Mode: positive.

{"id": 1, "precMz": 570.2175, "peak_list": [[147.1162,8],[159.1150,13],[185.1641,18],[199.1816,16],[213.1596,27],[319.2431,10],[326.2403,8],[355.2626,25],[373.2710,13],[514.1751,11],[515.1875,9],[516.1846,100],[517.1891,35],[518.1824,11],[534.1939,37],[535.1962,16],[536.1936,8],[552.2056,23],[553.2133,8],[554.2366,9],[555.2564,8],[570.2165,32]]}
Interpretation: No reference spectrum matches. Formula candidates: C27H35ClF2N3O6+ 0.11. Losses from the precursor: H2O to 552.2056, 2 H2O to 534.1939, 3 H2O to 516.1846. Small ions: 147.1162 C11H15+. It comes off at 2.3 min.

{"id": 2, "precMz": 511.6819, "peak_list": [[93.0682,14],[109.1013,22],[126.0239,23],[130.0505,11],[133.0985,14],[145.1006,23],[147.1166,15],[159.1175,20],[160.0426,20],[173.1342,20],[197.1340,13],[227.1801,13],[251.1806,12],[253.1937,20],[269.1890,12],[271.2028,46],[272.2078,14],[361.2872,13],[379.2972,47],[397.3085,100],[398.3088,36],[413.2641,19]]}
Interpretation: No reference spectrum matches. No formula scored well. Small ions: 159.1175 C12H15+, 147.1166 C11H15+, 145.1006 C11H13+, 130.0505 C5H8NO3+, 109.1013 C8H13+. It comes off at 2.3 min.

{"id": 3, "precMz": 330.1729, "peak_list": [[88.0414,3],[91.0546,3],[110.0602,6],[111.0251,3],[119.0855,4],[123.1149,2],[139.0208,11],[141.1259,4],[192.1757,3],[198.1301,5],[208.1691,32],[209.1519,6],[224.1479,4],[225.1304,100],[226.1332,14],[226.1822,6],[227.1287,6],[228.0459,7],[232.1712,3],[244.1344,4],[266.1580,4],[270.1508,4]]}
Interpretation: Ion formula probably C16H28NO4S+. This scan alone may not settle the call. (p = 0.75). It comes off at 2.4 min.
Peaks:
- 227.1287: C12H19O4+ (loss of C4H9NS)
- 225.1304: C13H21OS+ (loss of C3H7NO3)
- 209.1519: C13H21O2+ (loss of C3H7NO2S)
- 208.1691: C13H22NO+ (loss of C3H6O3S)
- 198.1301: C11H20NS+ (loss of C5H8O4)
- 139.0208: C7H7OS+ (loss of C9H21NO3)
- 110.0602: C6H8NO+

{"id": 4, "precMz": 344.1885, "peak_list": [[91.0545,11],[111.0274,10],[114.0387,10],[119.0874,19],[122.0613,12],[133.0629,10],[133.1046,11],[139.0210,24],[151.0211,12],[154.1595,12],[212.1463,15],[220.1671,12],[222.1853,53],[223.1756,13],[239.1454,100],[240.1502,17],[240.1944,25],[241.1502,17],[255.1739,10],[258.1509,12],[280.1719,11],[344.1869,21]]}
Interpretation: Ion formula probably C17H30NO4S+. (p = 0.53). It comes off at 2.4 min.
Peaks:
- 344.1869: C17H30NO4S+ precursor
- 280.1719: C16H26NOS+ (loss of CH2O2 + H2O)
- 258.1509: C13H24NO2S+ (loss of C4H6O2)
- 240.1944: C14H26NO2+ (loss of C3H4O2S)
- 239.1454: C14H23OS+ (loss of C3H7NO3)
- 222.1853: C14H24NO+ (loss of C3H6O3S)
- 212.1463: C12H22NS+ (loss of C5H8O4)
- 154.1595: C10H20N+ (loss of C7H10O4S)
- 151.0211: C8H7OS+ (loss of C9H23NO3)
- 139.0210: C7H7OS+
- 133.1046: C7H17S+
- 91.0545: C7H7+

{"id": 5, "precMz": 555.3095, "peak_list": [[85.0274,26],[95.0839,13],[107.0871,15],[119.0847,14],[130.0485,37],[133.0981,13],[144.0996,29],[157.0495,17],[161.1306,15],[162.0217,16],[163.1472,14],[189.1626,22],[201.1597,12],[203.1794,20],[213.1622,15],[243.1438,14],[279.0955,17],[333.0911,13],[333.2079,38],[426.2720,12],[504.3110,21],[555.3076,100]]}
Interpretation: Ion formula probably C28H47N2O7S+. This scan alone may not settle the call. (p = 0.76). It comes off at 2.6 min.
Peaks:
- 555.3076: C28H47N2O7S+ precursor
- 426.2720: C22H38N2O6+•
- 333.2079: C17H33O4S+
- 213.1622: C16H21+
- 203.1794: C15H23+
- 201.1597: C10H21N2O2+
- 189.1626: C14H21+
- 163.1472: C12H19+
- 162.0217: C5H8NO3S+
- 157.0495: C7H9O4+
- 119.0847: C9H11+
- 85.0274: C4H5O2+

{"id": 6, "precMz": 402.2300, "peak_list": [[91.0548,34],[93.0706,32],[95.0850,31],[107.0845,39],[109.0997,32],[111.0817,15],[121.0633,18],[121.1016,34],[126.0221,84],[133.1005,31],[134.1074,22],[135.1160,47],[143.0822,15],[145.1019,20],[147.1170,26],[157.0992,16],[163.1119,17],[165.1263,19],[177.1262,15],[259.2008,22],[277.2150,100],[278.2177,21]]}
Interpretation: A weak lead: FA 18:3;O amide of taurine, C20H35NO5S, [M+H]+. (p = 0.58). It comes off at 2.7 min.
Peaks:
- 277.2150: C18H29O2+ (loss of C2H7NO3S)
- 177.1262: C12H17O+
- 165.1263: C11H17O+
- 163.1119: C11H15O+
- 147.1170: C11H15+
- 135.1160: C10H15+
- 133.1005: C10H13+
- 126.0221: C2H8NO3S+
- 121.1016: C9H13+
- 107.0845: C8H11+
- 95.0850: C7H11+
- 93.0706: C7H9+
- 91.0548: C7H7+

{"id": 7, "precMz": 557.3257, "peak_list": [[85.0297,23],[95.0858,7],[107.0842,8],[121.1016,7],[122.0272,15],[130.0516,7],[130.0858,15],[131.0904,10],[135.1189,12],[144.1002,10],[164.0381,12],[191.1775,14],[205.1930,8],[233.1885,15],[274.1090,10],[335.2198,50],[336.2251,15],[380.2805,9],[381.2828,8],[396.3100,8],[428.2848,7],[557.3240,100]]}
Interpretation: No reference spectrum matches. No formula scored well. Losses from the precursor: C5H7NO3 to 428.2848. Small ions: 121.1016 C9H13+, 95.0858 C7H11+. It comes off at 2.9 min.

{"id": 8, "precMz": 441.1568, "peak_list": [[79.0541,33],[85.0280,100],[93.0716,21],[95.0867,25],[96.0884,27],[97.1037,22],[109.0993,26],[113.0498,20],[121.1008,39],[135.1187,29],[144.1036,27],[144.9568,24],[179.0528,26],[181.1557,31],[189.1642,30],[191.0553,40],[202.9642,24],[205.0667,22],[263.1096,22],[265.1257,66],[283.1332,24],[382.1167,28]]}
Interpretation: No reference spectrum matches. No formula scored well. Losses from the precursor: C6H8O6 to 265.1257. Small ions: 121.1008 C9H13+, 85.0280 C4H5O2+, 79.0541 C6H7+. It comes off at 2.9 min.

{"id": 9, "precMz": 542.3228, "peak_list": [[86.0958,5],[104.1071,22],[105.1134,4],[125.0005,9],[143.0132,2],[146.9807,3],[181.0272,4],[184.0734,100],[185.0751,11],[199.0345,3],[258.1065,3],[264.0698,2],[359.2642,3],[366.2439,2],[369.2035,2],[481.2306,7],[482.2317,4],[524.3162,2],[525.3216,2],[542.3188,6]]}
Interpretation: Likely the lipid LPC 20:5 (C28H48NO7P, [M+H]+). (p = 0.80). It comes off at 3.1 min.
Peaks:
- 542.3188: C28H49NO7P+ precursor
- 184.0734: C5H15NO4P+
- 125.0005: C2H6O4P+
- 104.1071: C5H14NO+
- 86.0958: C5H12N+

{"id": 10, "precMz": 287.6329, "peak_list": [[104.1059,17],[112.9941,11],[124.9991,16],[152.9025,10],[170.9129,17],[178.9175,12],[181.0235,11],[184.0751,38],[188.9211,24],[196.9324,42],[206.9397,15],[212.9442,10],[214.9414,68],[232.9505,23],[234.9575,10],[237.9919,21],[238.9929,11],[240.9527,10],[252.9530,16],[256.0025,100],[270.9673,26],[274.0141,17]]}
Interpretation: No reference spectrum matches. No formula scored well. It comes off at 3.3 min.

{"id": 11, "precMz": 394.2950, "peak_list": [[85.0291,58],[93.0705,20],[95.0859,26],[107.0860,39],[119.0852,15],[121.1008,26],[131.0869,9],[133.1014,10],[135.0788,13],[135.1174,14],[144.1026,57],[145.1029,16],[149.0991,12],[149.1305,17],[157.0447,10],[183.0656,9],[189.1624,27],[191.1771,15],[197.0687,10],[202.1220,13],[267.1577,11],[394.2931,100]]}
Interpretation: Ion formula probably C23H40NO4+. This scan alone may not settle the call. (p = 0.85). It comes off at 3.3 min.
Peaks:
- 394.2931: C23H40NO4+ precursor
- 267.1577: C15H23O4+ (loss of C8H17N)
- 202.1220: C13H16NO+ (loss of C10H24O3)
- 197.0687: C9H11NO4+•
- 189.1624: C14H21+
- 183.0656: C9H11O4+
- 144.1026: C7H14NO2+
- 135.1174: C10H15+
- 133.1014: C10H13+
- 121.1008: C9H13+
- 119.0852: C9H11+
- 107.0860: C8H11+
- 95.0859: C7H11+
- 93.0705: C7H9+
- 85.0291: C4H5O2+

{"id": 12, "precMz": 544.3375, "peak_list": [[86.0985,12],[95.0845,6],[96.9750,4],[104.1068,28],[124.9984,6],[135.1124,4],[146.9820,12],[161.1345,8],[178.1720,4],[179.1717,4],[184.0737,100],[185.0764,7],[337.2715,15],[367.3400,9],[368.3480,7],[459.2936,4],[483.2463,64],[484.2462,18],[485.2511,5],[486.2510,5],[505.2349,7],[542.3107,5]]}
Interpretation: Likely formula C28H50NO7P ([M+H]+, ion C28H51NO7P+). This scan alone may not settle the call. (p = 0.77). It comes off at 3.4 min.
Peaks:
- 337.2715: C21H37O3+
- 184.0737: C5H15NO4P+
- 104.1068: C5H14NO+
- 95.0845: C7H11+

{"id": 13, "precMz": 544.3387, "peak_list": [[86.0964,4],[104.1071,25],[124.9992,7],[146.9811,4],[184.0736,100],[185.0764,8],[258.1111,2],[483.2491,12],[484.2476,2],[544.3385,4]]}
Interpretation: Likely the lipid LPC 20:4 (C28H50NO7P, [M+H]+). (p = 0.88). It comes off at 3.4 min.
Peaks:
- 544.3385: C28H51NO7P+ precursor
- 184.0736: C5H15NO4P+
- 124.9992: C2H6O4P+
- 104.1071: C5H14NO+
- 86.0964: C5H12N+

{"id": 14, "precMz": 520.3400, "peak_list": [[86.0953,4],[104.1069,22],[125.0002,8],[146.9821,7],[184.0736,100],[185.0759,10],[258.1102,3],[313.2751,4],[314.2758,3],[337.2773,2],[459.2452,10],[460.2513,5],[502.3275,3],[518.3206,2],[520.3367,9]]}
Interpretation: A weak lead: LPC 18:2, C26H50NO7P, [M+H]+. (p = 0.54). It comes off at 3.5 min.
Peaks:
- 520.3367: C26H51NO7P+ precursor
- 184.0736: C5H15NO4P+
- 125.0002: C2H6O4P+
- 104.1069: C5H14NO+

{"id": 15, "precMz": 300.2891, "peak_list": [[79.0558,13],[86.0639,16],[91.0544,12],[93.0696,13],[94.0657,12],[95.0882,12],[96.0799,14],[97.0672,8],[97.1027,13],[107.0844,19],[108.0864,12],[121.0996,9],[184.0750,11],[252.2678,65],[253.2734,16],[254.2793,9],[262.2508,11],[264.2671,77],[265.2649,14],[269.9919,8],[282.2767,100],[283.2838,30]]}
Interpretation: A weak lead: SPB 18:1;O2, C18H37NO2, [M+H]+. It comes off at 3.6 min.

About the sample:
Sample origin: Mus musculus
Acquired on: impact
Sample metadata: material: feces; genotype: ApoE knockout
Study: ApoE-Knockout Mice Hypoxia Antibiotics
